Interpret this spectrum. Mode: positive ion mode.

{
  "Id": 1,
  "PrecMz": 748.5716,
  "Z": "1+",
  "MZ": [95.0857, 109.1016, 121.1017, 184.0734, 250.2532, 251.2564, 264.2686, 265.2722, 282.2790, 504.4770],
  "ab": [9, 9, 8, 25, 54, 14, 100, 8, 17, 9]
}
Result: Probably HexCer 38:5;O2, C44H77NO8, as [M+H]+. Confidence 0.74. Eluted at 5.9 min.
Fragment ions: 95.0857 C7H11+ | 109.1016 C8H13+ | 121.1017 C9H13+ | 184.0734 C9H12O4+• | 250.2532 C17H32N+ | 264.2686 C18H34N+ | 282.2790 C18H36NO+ | 504.4770 C33H62NO2+

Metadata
Source: Homo sapiens
Instrument: Q Exactive
Study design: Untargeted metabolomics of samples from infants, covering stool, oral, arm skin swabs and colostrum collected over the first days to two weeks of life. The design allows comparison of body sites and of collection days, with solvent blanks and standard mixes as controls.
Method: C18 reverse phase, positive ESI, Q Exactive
Time: day 1
Extract: ethanol-water (9:1)
Material: feces
Tags: SEED, untargeted metabolomics, fecal
